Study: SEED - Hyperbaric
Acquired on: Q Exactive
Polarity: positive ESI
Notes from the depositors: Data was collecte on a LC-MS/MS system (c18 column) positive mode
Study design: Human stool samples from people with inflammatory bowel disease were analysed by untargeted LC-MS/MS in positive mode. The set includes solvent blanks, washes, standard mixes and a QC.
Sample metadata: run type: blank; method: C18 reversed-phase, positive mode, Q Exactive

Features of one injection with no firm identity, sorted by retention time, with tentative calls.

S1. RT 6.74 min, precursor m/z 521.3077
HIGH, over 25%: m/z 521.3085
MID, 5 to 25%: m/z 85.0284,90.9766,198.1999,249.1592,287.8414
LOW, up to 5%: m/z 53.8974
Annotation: Composition C27H46NaO8+; not identified further. This ion alone may not settle the call.

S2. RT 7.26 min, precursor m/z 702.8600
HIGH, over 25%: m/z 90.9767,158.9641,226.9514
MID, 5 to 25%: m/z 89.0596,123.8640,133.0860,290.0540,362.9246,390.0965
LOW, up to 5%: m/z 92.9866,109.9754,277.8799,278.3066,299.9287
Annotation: No annotation.

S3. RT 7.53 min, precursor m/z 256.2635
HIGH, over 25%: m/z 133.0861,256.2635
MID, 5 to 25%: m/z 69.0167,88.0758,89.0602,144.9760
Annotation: Ion formula probably C16H34NO+.

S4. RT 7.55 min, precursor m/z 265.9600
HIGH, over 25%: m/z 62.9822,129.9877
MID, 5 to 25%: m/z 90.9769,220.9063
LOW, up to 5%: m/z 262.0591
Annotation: Reads as inorganic or metal-containing ion.

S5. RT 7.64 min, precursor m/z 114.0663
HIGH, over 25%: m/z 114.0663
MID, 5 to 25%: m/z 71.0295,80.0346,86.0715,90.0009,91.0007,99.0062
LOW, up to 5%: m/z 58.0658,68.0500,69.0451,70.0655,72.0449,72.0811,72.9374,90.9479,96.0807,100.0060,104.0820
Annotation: Ion formula probably C4H8N3O+. This spectrum alone may not be enough to confirm it.

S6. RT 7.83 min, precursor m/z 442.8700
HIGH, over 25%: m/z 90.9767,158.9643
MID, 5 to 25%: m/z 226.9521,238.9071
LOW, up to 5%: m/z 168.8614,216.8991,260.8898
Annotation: Reads as inorganic or metal-containing ion.

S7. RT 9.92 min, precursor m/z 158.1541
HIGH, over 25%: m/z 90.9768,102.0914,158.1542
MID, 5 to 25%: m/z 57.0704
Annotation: Likely formula C9H19NO ([M+H]+, ion C9H20NO+).

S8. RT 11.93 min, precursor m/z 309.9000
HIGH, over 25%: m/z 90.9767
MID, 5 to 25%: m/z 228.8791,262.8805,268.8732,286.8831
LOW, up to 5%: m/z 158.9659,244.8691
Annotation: Reads as inorganic or metal-containing ion.

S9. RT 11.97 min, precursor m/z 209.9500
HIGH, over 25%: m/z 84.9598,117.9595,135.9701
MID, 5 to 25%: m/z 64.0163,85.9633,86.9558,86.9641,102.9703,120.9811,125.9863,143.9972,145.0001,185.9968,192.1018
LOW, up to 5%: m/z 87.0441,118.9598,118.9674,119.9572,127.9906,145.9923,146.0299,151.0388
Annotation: Reads as inorganic or metal-containing ion.

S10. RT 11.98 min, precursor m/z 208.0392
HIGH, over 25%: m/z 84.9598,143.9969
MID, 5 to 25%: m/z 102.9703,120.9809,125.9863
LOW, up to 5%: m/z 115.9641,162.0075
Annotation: Likely calcium adduct ion: CaC7H10N3O2+.

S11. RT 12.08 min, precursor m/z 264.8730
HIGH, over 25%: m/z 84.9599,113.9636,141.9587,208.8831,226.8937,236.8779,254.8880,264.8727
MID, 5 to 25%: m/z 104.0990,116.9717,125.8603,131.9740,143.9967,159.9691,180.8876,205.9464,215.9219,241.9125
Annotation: Reads as inorganic or metal-containing ion.

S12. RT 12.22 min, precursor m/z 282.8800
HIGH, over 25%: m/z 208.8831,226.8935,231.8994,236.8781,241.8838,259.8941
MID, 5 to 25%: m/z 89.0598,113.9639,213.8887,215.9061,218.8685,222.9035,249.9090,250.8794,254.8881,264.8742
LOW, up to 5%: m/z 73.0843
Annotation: Reads as inorganic or metal-containing ion.

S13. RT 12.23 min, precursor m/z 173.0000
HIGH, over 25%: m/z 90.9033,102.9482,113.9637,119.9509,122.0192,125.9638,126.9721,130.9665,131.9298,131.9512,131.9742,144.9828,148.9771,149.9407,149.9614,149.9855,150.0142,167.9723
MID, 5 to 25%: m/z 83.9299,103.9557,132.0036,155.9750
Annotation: Reads as inorganic or metal-containing ion.

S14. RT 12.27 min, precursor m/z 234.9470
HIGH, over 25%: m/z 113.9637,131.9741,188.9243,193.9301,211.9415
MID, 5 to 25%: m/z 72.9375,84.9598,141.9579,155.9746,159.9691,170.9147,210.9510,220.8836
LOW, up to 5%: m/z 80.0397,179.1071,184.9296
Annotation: Reads as inorganic or metal-containing ion.
